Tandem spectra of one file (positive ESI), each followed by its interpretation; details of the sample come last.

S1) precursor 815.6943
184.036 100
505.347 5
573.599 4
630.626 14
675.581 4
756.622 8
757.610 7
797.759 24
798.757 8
Tentative composition C47H96N2O6P+. (p = 0.77). Eluted at 86.2 min.
Fragment ions: 184.036 C4H11NO5P+; 756.622 C44H87NO6P+ (C3H9N lost)

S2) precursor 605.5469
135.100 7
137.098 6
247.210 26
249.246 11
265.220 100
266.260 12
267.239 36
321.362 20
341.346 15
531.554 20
Tentative composition C39H73O4+. Eluted at 86.3 min.

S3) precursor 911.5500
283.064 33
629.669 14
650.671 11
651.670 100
Tentative composition C49H82O13P+. What was isolated is the M+2 isotope of that ion. Eluted at 86.4 min.

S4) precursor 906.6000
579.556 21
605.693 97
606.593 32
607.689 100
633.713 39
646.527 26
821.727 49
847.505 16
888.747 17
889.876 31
Tentative composition C47H89NO13P+. This ion alone may not settle the call. Some main peaks are unassigned, so the spectrum may be mixed. Eluted at 86.5 min.

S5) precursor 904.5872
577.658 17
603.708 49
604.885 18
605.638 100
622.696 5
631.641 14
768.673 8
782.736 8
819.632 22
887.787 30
Tentative composition C47H87NO13P+. Eluted at 86.9 min.

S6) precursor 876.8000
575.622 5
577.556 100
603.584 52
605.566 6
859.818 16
Composition C55H106NO6+; not identified further. This scan alone may not settle the call. Eluted at 86.9 min.

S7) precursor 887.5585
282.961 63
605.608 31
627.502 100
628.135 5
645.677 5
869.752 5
Tentatively the lipid PI 38:4 (C47H83O13P, [M+H]+). This scan alone may not settle the call. (p = 0.69). Eluted at 87.0 min.

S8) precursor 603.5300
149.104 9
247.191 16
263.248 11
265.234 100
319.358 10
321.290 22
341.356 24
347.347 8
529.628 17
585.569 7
Composition C39H71O4+; not identified further. This scan alone may not settle the call. Some main peaks are unassigned, so the spectrum may be mixed. Eluted at 87.0 min.

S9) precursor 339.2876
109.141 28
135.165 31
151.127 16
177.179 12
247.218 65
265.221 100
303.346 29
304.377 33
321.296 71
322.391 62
Composition C21H39O3+; not identified further. This scan alone may not settle the call. Some main peaks are unassigned, so the spectrum may be mixed. Eluted at 87.1 min.

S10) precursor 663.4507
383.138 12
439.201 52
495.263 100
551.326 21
[M+H]+ of C42H63O4P; probably Tris(2,4-di-tert-butylphenyl)phosphate, CC(C)(C)c1ccc(OP(=O)(Oc2ccc(C(C)(C)C)cc2C(C)(C)C)Oc2ccc(C(C)(C)C)cc2C(C)(C)C)c(C(C)(C)C)c1 or a near isomer. Likely class: Organic phosphoric acids and derivatives. (p = 0.82). Eluted at 87.2 min.
Ranked candidates for C42H63O4P [M+H]+: Tris(2,4-di-tert-butylphenyl)phosphate, CC(C)(C)c1ccc(OP(=O)(Oc2ccc(C(C)(C)C)cc2C(C)(C)C)Oc2ccc(C(C)(C)C)cc2C(C)(C)C)c(C(C)(C)C)c1: 0.43; tris(3,5-ditert-butylphenyl) phosphate, CC(C)(C)c1cc(OP(=O)(Oc2cc(C(C)(C)C)cc(C(C)(C)C)c2)Oc2cc(C(C)(C)C)cc(C(C)(C)C)c2)cc(C(C)(C)C)c1: 0.03; something else: 0.54
Fragment ions: 383.138 C22H24O4P+; 439.201 C26H32O4P+; 495.263 C30H40O4P+ (C12H24 lost); 551.326 C34H48O4P+ (C8H16 lost)

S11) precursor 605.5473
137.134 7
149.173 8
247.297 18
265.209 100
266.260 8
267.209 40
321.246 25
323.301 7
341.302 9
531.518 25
Tentative composition C39H73O4+. Eluted at 87.3 min.

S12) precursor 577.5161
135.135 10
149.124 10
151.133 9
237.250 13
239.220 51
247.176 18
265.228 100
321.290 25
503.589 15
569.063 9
Composition C37H69O4+; not identified further. This scan alone may not settle the call. Eluted at 87.4 min.

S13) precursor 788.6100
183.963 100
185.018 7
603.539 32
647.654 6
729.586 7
Tentative composition C44H87NO8P+. This scan alone may not settle the call. (p = 0.70). Eluted at 87.8 min.
Fragment ions: 183.963 C2H3NO7P+

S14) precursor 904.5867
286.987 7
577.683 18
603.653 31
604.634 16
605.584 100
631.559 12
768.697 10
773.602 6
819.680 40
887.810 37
Tentative composition C47H87NO13P+. Eluted at 87.9 min.

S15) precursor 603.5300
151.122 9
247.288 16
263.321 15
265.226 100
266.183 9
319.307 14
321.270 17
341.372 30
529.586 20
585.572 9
Composition C39H71O4+; not identified further. This scan alone may not settle the call. Some main peaks are unassigned, so the spectrum may be mixed. Eluted at 88.1 min.

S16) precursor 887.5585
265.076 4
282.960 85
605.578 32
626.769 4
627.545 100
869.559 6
Tentatively the lipid PI 38:4 (C47H83O13P, [M+H]+). This scan alone may not settle the call. (p = 0.67). Eluted at 88.1 min.

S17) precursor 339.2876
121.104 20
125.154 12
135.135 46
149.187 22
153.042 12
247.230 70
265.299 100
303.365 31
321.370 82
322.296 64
Composition C21H39O3+; not identified further. This scan alone may not settle the call. Some main peaks are unassigned, so the spectrum may be mixed. Eluted at 88.1 min.

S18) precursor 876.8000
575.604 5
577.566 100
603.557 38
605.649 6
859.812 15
Tentative composition C55H106NO6+. Eluted at 88.2 min.

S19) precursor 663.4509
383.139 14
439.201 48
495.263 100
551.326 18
[M+H]+ of C42H63O4P; probably Tris(2,4-di-tert-butylphenyl)phosphate, CC(C)(C)c1ccc(OP(=O)(Oc2ccc(C(C)(C)C)cc2C(C)(C)C)Oc2ccc(C(C)(C)C)cc2C(C)(C)C)c(C(C)(C)C)c1 or a near isomer. Likely class: Organic phosphoric acids and derivatives. (p = 0.82). Eluted at 88.3 min.
Ranked candidates for C42H63O4P [M+H]+: Tris(2,4-di-tert-butylphenyl)phosphate, CC(C)(C)c1ccc(OP(=O)(Oc2ccc(C(C)(C)C)cc2C(C)(C)C)Oc2ccc(C(C)(C)C)cc2C(C)(C)C)c(C(C)(C)C)c1: 0.42; tris(3,5-ditert-butylphenyl) phosphate, CC(C)(C)c1cc(OP(=O)(Oc2cc(C(C)(C)C)cc(C(C)(C)C)c2)Oc2cc(C(C)(C)C)cc(C(C)(C)C)c2)cc(C(C)(C)C)c1: 0.03; something else: 0.55
Fragment ions: 383.139 C22H24O4P+; 439.201 C26H32O4P+; 495.263 C30H40O4P+ (C12H24 lost); 551.326 C34H48O4P+ (C8H16 lost)

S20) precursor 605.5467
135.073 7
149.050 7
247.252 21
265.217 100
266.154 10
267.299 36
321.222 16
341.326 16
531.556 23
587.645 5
Composition C39H73O4+; not identified further. This scan alone may not settle the call. Eluted at 88.4 min.

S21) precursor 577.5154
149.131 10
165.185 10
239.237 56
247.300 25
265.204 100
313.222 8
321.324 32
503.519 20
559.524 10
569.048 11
Tentative composition C37H69O4+. Eluted at 88.4 min.

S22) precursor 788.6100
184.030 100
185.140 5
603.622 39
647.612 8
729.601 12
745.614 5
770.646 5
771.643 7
Tentatively the lipid PC 36:1 (C44H86NO8P, [M+H]+). This scan alone may not settle the call. (p = 0.67). Eluted at 88.9 min.

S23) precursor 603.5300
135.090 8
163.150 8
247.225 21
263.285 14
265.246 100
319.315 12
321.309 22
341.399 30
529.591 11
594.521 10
Composition C39H71O4+; not identified further. This scan alone may not settle the call. Some main peaks are unassigned, so the spectrum may be mixed. Eluted at 89.1 min.

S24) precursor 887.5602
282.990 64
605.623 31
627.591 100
Tentatively the lipid PI 36:1 (C45H85O13P, [M+Na]+). This scan alone may not settle the call. (p = 0.69). Eluted at 89.2 min.
Fragment ions: 605.623 C41H81O2+; 627.591 C39H79O5+

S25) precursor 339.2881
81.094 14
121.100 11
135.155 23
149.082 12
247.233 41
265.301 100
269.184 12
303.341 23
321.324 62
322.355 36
Composition C21H39O3+; not identified further. This scan alone may not settle the call. Some main peaks are unassigned, so the spectrum may be mixed. Eluted at 89.2 min.

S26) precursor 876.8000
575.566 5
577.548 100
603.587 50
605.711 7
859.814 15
Tentative composition C55H106NO6+. This scan alone may not settle the call. Eluted at 89.2 min.

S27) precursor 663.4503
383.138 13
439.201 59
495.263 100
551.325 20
[M+H]+ of C42H63O4P; probably Tris(2,4-di-tert-butylphenyl)phosphate, CC(C)(C)c1ccc(OP(=O)(Oc2ccc(C(C)(C)C)cc2C(C)(C)C)Oc2ccc(C(C)(C)C)cc2C(C)(C)C)c(C(C)(C)C)c1 or a near isomer. Likely class: Organic phosphoric acids and derivatives. (p = 0.82). Eluted at 89.4 min.
Ranked candidates for C42H63O4P [M+H]+: Tris(2,4-di-tert-butylphenyl)phosphate, CC(C)(C)c1ccc(OP(=O)(Oc2ccc(C(C)(C)C)cc2C(C)(C)C)Oc2ccc(C(C)(C)C)cc2C(C)(C)C)c(C(C)(C)C)c1: 0.43; tris(3,5-ditert-butylphenyl) phosphate, CC(C)(C)c1cc(OP(=O)(Oc2cc(C(C)(C)C)cc(C(C)(C)C)c2)Oc2cc(C(C)(C)C)cc(C(C)(C)C)c2)cc(C(C)(C)C)c1: 0.03; something else: 0.54
Fragment ions: 383.138 C22H24O4P+; 439.201 C26H32O4P+; 495.263 C30H40O4P+ (C12H24 lost); 551.325 C34H48O4P+ (C8H16 lost)

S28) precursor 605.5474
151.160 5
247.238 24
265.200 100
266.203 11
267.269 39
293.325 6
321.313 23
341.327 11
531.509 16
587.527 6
Tentative composition C39H73O4+. Eluted at 89.5 min.

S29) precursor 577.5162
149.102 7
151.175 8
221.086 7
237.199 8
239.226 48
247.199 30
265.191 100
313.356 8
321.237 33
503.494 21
Composition C37H69O4+; not identified further. This scan alone may not settle the call. Some main peaks are unassigned, so the spectrum may be mixed. Eluted at 89.5 min.

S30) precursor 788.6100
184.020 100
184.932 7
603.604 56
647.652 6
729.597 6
Tentative composition C44H87NO8P+. This scan alone may not settle the call. Eluted at 89.9 min.

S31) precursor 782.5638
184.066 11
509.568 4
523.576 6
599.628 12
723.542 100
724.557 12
Composition C42H82NNaO8P+; not identified further. This scan alone may not settle the call. Some main peaks are unassigned, so the spectrum may be mixed. Eluted at 90.0 min.

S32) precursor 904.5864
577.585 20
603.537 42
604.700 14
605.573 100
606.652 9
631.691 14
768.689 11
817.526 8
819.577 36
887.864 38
Tentative composition C47H87NO13P+. Eluted at 90.1 min.

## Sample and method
Sample origin: Homo sapiens
MS platform: LTQ Orbitrap Velos
Preparation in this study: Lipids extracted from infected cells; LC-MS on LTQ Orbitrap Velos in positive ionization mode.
Strain: 2B4
Material: cells
Method: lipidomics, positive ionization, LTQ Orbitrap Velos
Treatment: icSARS-CoV infection
Time: 48 h post-infection
Dose: MOI 5
Study: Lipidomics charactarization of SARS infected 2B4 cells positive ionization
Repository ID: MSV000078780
